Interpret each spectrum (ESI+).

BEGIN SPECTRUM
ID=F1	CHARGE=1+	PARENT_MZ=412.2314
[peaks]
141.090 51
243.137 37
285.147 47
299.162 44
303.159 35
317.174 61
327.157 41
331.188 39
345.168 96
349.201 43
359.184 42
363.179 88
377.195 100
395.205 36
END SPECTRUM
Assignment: Fragments with one fitting formula: 141.090 C8H13O2+. Formula: undetermined. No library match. Eluted at 8.3 min.

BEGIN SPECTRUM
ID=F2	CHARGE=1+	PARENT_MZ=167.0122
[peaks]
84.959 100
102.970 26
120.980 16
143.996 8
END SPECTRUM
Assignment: Likely inorganic or metal-containing ion. Confidence 0.80. Eluted at 9.0 min.

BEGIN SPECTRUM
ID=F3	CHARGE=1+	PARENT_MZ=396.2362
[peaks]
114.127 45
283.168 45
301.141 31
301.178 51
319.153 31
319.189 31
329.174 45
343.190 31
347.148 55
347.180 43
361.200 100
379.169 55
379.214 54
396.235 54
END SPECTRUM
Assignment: Fragments with one fitting formula: 114.127 C7H16N+. Formula: undetermined. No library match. Eluted at 8.6 min.

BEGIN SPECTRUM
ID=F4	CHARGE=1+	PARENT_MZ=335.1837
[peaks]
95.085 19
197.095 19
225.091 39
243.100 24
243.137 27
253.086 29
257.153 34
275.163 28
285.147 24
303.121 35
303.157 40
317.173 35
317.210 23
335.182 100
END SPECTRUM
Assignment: Fragments with one fitting formula: 95.085 C7H11+. Formula: undetermined. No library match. Eluted at 9.0 min.

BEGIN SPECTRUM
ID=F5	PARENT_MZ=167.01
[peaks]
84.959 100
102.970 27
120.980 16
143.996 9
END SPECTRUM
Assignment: Likely calcium adduct ion: CaC3H8N2O2Na+. Confidence 0.86. Eluted at 8.8 min.

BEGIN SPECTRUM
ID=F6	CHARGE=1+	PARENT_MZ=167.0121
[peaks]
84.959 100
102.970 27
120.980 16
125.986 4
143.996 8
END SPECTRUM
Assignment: Likely inorganic or metal-containing ion. Confidence 0.80. Eluted at 9.1 min.

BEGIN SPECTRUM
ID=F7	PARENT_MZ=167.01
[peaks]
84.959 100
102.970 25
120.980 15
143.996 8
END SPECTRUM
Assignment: Likely calcium adduct ion: CaC3H8N2O2Na+. Confidence 0.86. Eluted at 8.4 min.

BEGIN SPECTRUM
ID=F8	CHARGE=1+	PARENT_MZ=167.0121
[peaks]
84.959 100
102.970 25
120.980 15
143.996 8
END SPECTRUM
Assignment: Likely inorganic or metal-containing ion. Confidence 0.80. Eluted at 8.6 min.

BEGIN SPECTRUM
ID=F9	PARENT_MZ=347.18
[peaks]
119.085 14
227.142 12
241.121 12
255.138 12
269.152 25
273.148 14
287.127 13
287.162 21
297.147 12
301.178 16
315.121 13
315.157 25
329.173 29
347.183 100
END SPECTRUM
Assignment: Fragments with one fitting formula: 119.085 C9H11+. Formula: undetermined. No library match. Eluted at 8.8 min.

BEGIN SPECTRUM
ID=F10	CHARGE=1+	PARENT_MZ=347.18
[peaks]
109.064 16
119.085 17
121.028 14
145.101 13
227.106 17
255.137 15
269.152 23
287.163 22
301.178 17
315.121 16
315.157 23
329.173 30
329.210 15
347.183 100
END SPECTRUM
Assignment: Fragments with one fitting formula: 145.101 C11H13+, 119.085 C9H11+, 109.064 C7H9O+. Formula: undetermined. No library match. Eluted at 8.7 min.

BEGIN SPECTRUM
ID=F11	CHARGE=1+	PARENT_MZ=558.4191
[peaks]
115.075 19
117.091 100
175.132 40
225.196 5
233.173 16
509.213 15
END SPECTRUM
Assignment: Fragments with one fitting formula: 117.091 C6H13O2+, 115.075 C6H11O2+. Formula: undetermined. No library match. Eluted at 8.4 min.

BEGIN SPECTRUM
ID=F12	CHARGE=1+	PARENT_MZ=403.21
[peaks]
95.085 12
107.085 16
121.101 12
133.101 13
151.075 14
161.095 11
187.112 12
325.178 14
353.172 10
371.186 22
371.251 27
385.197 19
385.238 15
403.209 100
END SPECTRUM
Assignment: Fragments with one fitting formula: 133.101 C10H13+, 121.101 C9H13+, 107.085 C8H11+. Formula: undetermined. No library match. Eluted at 8.5 min.

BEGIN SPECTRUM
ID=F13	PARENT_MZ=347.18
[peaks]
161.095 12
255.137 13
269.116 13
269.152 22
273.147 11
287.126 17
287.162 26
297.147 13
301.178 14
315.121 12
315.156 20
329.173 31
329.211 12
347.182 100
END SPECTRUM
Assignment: Formula: undetermined. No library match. Eluted at 8.4 min.

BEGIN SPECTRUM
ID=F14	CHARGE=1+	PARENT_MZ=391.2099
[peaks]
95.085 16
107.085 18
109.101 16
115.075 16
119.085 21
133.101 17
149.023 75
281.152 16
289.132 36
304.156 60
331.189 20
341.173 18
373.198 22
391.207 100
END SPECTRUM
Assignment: Fragments with one fitting formula: 133.101 C10H13+, 119.085 C9H11+, 107.085 C8H11+. Formula: undetermined. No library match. Eluted at 9.0 min.

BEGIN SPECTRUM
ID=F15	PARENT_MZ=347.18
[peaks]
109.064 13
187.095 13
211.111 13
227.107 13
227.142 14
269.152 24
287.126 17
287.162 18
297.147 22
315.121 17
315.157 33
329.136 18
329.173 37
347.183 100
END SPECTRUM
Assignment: Fragments with one fitting formula: 109.064 C7H9O+. Formula: undetermined. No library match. Eluted at 8.5 min.

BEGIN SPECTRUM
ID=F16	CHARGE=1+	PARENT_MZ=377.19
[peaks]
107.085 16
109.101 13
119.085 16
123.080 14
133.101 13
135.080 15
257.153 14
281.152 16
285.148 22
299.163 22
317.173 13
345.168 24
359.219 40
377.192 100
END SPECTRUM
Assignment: Fragments with one fitting formula: 135.080 C9H11O+, 119.085 C9H11+, 107.085 C8H11+. Formula: undetermined. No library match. Eluted at 8.6 min.

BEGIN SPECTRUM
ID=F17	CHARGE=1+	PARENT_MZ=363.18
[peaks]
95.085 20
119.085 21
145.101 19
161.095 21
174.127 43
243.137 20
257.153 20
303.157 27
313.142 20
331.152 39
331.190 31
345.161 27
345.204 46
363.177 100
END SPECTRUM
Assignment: Likely calcium adduct ion: CaC17H32O4Na+. Confidence 0.54. Eluted at 8.3 min.

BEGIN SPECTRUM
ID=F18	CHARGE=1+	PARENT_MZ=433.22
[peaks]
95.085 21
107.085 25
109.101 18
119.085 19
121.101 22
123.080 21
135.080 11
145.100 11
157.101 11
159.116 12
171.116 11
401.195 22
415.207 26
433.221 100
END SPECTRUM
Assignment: Fragments with one fitting formula: 121.101 C9H13+, 107.085 C8H11+, 95.085 C7H11+. Formula: undetermined. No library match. Eluted at 9.0 min.

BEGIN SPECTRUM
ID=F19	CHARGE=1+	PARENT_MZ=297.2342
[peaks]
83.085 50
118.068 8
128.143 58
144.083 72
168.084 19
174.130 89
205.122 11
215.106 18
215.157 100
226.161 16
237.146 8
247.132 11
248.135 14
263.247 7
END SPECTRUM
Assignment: Fragments with one fitting formula: 128.143 C8H18N+, 83.085 C6H11+. Formula: undetermined. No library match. Eluted at 9.3 min.

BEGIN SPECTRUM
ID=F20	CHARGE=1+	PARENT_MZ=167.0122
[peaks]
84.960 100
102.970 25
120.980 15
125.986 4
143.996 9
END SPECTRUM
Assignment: Likely inorganic or metal-containing ion. Confidence 0.80. Eluted at 9.2 min.

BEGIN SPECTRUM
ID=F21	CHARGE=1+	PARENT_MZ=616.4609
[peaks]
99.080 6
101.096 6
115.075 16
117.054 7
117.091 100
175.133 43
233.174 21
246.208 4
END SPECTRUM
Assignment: Fragments with one fitting formula: 117.091 C6H13O2+, 117.054 C5H9O3+, 115.075 C6H11O2+. Formula: undetermined. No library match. Eluted at 9.1 min.

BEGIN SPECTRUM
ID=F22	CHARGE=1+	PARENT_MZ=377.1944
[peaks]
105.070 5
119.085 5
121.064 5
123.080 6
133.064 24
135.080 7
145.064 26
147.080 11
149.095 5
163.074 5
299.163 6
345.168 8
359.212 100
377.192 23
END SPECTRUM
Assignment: Fragments with one fitting formula: 135.080 C9H11O+, 123.080 C8H11O+, 121.064 C8H9O+. Formula: undetermined. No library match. Eluted at 8.5 min.

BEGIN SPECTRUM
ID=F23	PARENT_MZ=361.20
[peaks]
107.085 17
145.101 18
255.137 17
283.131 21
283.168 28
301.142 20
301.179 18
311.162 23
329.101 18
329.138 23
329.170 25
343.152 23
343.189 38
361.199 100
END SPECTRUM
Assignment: Fragments with one fitting formula: 145.101 C11H13+, 107.085 C8H11+. Formula: undetermined. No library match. Eluted at 8.3 min.

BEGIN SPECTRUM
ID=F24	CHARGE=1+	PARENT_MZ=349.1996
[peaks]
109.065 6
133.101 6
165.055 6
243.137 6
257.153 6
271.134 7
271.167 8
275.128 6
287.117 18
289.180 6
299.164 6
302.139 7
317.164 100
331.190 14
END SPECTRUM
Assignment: Fragments with one fitting formula: 133.101 C10H13+, 109.065 C7H9O+. Formula: undetermined. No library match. Eluted at 8.5 min.

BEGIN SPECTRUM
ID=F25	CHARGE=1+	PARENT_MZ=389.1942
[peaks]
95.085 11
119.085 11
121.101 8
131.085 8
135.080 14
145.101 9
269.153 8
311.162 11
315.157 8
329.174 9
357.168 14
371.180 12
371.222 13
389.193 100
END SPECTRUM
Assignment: Fragments with one fitting formula: 135.080 C9H11O+, 119.085 C9H11+, 95.085 C7H11+. Formula: undetermined. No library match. Eluted at 8.4 min.

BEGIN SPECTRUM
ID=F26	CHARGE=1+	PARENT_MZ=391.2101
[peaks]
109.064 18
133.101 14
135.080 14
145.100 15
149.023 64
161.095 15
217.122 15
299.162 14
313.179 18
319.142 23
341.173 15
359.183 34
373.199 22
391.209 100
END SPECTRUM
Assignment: Fragments with one fitting formula: 145.100 C11H13+, 133.101 C10H13+, 109.064 C7H9O+. Formula: undetermined. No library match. Eluted at 8.9 min.

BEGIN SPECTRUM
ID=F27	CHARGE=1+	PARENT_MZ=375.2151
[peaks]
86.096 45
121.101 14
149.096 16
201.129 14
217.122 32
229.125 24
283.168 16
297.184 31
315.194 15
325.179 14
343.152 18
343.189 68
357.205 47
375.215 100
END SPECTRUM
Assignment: Fragments with one fitting formula: 149.096 C10H13O+, 121.101 C9H13+, 86.096 C5H12N+. Often a marker: 86.096 (leucine or isoleucine immonium); isomers are possible. Formula: undetermined. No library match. Eluted at 9.1 min.

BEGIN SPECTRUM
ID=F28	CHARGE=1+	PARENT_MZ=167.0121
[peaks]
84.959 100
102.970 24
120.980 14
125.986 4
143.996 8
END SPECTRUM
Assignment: Likely inorganic or metal-containing ion. Confidence 0.80. Eluted at 8.8 min.

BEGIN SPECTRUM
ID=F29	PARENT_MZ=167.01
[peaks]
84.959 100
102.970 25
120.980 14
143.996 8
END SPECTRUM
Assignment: Likely calcium adduct ion: CaC3H8N2O2Na+. Confidence 0.86. Eluted at 9.4 min.

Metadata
Source given for the study: environmental samples
Acquired on: Q Exactive
Material: soil dissolved organic matter
Method: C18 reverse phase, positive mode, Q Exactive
Extract: solid phase extraction (PPL), methanol
Study: Soil DOM
